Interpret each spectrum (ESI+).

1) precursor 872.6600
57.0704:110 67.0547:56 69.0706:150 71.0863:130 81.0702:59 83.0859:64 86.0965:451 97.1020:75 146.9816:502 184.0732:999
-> By mass alone: 97.1020 C7H13+, 86.0965 C5H12N+, 83.0859 C6H11+, 81.0702 C6H9+, 71.0863 C5H11+, 69.0706 C5H9+, 67.0547 C5H7+, 57.0704 C4H9+. RT 6.1 min.

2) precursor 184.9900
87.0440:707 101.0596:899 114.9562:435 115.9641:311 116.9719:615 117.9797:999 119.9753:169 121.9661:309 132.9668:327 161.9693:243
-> Likely inorganic or metal-containing ion. RT 6.0 min.

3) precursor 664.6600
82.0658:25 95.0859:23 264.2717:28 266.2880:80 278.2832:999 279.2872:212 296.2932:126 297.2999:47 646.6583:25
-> Candidate ion formulas, none certain: C43H86NO3+, score 0.77. Top candidate: [M+H]+ of C43H85NO3. Assuming C43H86NO3+: fragment formulas: 296.2932 C19H38NO+, 278.2832 C19H36N+. RT 6.6 min.

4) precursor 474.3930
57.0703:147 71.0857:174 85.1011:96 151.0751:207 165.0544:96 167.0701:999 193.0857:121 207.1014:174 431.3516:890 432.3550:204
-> Candidate ion formulas, none certain: C30H52NO3+, score 0.77. Top candidate: [M+H]+ of C30H51NO3. Assuming C30H52NO3+: fragment formulas: 431.3516 C28H47O3+, 207.1014 C12H15O3+, 193.0857 C11H13O3+, 167.0701 C9H11O3+, 165.0544 C9H9O3+, 151.0751 C9H11O2+, 85.1011 C6H13+, 71.0857 C5H11+, 57.0703 C4H9+. RT 6.3 min.

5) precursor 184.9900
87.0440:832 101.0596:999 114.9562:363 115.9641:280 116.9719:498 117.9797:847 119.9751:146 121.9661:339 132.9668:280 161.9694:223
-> Likely inorganic or metal-containing ion. RT 6.5 min.

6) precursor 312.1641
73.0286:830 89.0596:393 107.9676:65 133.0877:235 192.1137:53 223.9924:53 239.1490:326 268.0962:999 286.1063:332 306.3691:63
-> The ion is C12H26NO8+. Likely class: Carboxylic acids and derivatives. A better scan would help confirm this. RT 6.6 min.
Peak formulas, by exact mass: 73.0286 = C3H5O2+ | 89.0596 = C4H9O2+ | 239.1490 = C10H23O6+ loss of C2H3NO2

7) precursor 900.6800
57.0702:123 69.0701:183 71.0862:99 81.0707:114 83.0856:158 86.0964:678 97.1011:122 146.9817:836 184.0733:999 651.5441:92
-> Ion formula probably C52H96NNaO7P+. Another ion of the same compound would help confirm this. RT 5.9 min.
Peak formulas, by exact mass: 57.0702 = C4H9+ | 69.0701 = C5H9+ | 71.0862 = C5H11+ | 81.0707 = C6H9+ | 83.0856 = C6H11+ | 86.0964 = C5H12N+ | 97.1011 = C7H13+ | 146.9817 = C2H5NaO4P+

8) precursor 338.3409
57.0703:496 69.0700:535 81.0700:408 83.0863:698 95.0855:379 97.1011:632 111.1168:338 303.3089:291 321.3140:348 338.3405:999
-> Tentatively the lipid FA 22:1 amide (C22H43NO, [M+H]+). RT 6.0 min.
Peak formulas, by exact mass: 57.0703 = C4H9+ | 69.0700 = C5H9+ | 81.0700 = C6H9+ | 83.0863 = C6H11+ | 95.0855 = C7H11+ | 97.1011 = C7H13+ | 111.1168 = C8H15+ | 321.3140 = C22H41O+ loss of NH3 | 338.3405 = C22H44NO+ (precursor)

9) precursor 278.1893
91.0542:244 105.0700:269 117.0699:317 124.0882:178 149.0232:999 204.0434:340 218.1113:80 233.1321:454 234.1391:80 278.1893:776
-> The ion is C20H24N+. RT 6.5 min.

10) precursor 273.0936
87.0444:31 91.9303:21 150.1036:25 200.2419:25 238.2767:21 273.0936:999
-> Ion formula probably C10H18NaO7+. Another ion of the same compound would help confirm this. RT 6.1 min.

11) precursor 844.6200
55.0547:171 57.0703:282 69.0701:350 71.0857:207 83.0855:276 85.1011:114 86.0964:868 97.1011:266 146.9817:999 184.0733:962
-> Ion formula probably C48H88NNaO7P+. Likely class: Glycerophospholipids. Another ion of the same compound would help confirm this. RT 5.8 min.
Peak formulas, by exact mass: 55.0547 = C4H7+ | 57.0703 = C4H9+ | 69.0701 = C5H9+ | 71.0857 = C5H11+ | 83.0855 = C6H11+ | 85.1011 = C6H13+ | 86.0964 = C5H12N+ | 97.1011 = C7H13+ | 146.9817 = C2H5NaO4P+

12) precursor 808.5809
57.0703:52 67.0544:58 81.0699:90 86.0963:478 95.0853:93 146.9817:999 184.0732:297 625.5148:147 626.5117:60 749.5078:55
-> Ion formula probably C44H84NNaO8P+. Likely class: Glycerophospholipids. RT 6.0 min.
Peak formulas, by exact mass: 57.0703 = C4H9+ | 67.0544 = C5H7+ | 81.0699 = C6H9+ | 86.0963 = C5H12N+ | 95.0853 = C7H11+ | 146.9817 = C2H5NaO4P+ | 749.5078 = C41H75NaO8P+ loss of C3H9N

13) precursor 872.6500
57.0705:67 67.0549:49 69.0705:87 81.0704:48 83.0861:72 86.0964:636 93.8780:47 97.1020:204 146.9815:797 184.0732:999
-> By mass alone: 97.1020 C7H13+, 86.0964 C5H12N+, 83.0861 C6H11+, 69.0705 C5H9+, 57.0705 C4H9+. RT 6.3 min.

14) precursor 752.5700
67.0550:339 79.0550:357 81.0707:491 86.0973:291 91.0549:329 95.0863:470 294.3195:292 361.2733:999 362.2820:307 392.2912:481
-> By mass alone: 95.0863 C7H11+, 91.0549 C7H7+, 86.0973 C5H12N+, 81.0707 C6H9+, 79.0550 C6H7+, 67.0550 C5H7+. Commonly read as 91.0549 (benzyl or tropylium), though other structures fit. RT 5.8 min.

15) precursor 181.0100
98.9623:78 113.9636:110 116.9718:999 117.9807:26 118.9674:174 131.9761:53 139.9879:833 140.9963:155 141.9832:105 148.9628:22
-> Likely inorganic or metal-containing ion. A better scan would help confirm this. RT 6.5 min.

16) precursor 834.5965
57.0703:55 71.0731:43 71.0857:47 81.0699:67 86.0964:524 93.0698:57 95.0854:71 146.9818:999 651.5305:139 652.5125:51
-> Likely formula C46H86NO8P ([M+Na]+, ion C46H86NNaO8P+). Likely class: Glycerophospholipids. RT 5.9 min.
Peak formulas, by exact mass: 57.0703 = C4H9+ | 71.0857 = C5H11+ | 81.0699 = C6H9+ | 86.0964 = C5H12N+ | 93.0698 = C7H9+ | 95.0854 = C7H11+ | 146.9818 = C2H5NaO4P+

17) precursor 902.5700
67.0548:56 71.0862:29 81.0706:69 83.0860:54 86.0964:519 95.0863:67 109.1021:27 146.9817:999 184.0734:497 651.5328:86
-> By mass alone: 95.0863 C7H11+, 86.0964 C5H12N+, 83.0860 C6H11+, 81.0706 C6H9+, 67.0548 C5H7+. RT 6.6 min.

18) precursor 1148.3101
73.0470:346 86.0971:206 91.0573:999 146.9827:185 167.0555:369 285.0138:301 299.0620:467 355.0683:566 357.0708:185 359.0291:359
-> Likely siloxane background ion. RT 6.2 min.

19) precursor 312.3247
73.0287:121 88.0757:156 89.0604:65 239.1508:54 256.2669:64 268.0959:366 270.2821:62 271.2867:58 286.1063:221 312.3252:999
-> Ion formula probably C20H42NO+. A better scan would help confirm this. RT 5.8 min.

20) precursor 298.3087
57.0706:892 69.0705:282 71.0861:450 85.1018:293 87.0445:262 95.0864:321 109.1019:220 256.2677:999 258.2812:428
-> By mass alone: 95.0864 C7H11+, 87.0445 C4H7O2+, 85.1018 C6H13+, 71.0861 C5H11+, 69.0705 C5H9+, 57.0706 C4H9+. RT 5.8 min.

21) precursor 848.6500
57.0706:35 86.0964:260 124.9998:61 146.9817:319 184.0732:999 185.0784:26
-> Likely formula C50H90NO7P ([M+H]+, ion C50H91NO7P+). RT 6.3 min.
Peak formulas, by exact mass: 86.0964 = C5H12N+ | 124.9998 = C2H6O4P+ | 184.0732 = C5H15NO4P+

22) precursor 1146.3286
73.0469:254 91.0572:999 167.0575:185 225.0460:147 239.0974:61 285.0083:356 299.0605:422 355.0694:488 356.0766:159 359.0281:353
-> Likely siloxane background ion. RT 5.8 min.

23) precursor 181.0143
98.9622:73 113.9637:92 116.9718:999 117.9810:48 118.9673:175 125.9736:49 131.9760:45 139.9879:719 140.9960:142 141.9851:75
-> Likely inorganic or metal-containing ion. RT 6.2 min.

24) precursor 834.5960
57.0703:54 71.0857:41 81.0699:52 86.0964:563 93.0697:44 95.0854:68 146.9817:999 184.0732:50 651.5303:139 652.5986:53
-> Likely formula C46H86NO8P ([M+Na]+, ion C46H86NNaO8P+). Likely class: Glycerophospholipids. RT 6.6 min.
Peak formulas, by exact mass: 57.0703 = C4H9+ | 71.0857 = C5H11+ | 81.0699 = C6H9+ | 86.0964 = C5H12N+ | 93.0697 = C7H9+ | 95.0854 = C7H11+ | 146.9817 = C2H5NaO4P+

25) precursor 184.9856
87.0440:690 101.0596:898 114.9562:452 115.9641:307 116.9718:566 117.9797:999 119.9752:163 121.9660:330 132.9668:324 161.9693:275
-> Likely inorganic or metal-containing ion. RT 6.2 min.

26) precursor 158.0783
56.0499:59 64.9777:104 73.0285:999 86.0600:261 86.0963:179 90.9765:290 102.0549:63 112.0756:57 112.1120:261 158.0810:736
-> Ion formula probably C7H12NO3+. RT 6.1 min.
Peak formulas, by exact mass: 56.0499 = C3H6N+ | 73.0285 = C3H5O2+ loss of C4H7NO | 86.0600 = C4H8NO+ loss of C3H4O2 | 86.0963 = C5H12N+ loss of C2O3 | 102.0549 = C4H8NO2+ loss of C3H4O | 112.0756 = C6H10NO+ loss of CH2O2 | 158.0810 = C7H12NO3+ (precursor)

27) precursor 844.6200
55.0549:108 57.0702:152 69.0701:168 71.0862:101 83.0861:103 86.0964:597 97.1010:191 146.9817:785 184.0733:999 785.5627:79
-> By mass alone: 97.1010 C7H13+, 86.0964 C5H12N+, 83.0861 C6H11+, 71.0862 C5H11+, 69.0701 C5H9+, 57.0702 C4H9+, 55.0549 C4H7+. RT 6.4 min.

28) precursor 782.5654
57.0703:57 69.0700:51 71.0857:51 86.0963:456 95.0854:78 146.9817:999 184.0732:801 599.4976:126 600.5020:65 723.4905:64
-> Likely formula C42H82NO8P ([M+Na]+, ion C42H82NNaO8P+). Likely class: Glycerophospholipids. RT 6.0 min.
Peak formulas, by exact mass: 57.0703 = C4H9+ | 69.0700 = C5H9+ | 71.0857 = C5H11+ | 86.0963 = C5H12N+ | 95.0854 = C7H11+ | 146.9817 = C2H5NaO4P+ | 723.4905 = C39H73NaO8P+ loss of C3H9N

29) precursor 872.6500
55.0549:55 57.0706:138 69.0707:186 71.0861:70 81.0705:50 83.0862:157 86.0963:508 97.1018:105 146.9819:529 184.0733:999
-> By mass alone: 97.1018 C7H13+, 86.0963 C5H12N+, 83.0862 C6H11+, 71.0861 C5H11+, 69.0707 C5H9+, 57.0706 C4H9+, 55.0549 C4H7+. RT 5.9 min.

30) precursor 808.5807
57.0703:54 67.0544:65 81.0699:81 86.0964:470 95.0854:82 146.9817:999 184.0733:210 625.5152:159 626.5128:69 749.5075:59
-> Ion formula probably C44H84NNaO8P+. Likely class: Glycerophospholipids. RT 6.3 min.
Peak formulas, by exact mass: 57.0703 = C4H9+ | 67.0544 = C5H7+ | 81.0699 = C6H9+ | 86.0964 = C5H12N+ | 95.0854 = C7H11+ | 146.9817 = C2H5NaO4P+ | 749.5075 = C41H75NaO8P+ loss of C3H9N

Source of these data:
Instrument: Q Exactive
Run type: blank
Method: C18 RP-UHPLC, positive mode, Q Exactive
Data set: ONR HumanStudy
Keywords: Sleep
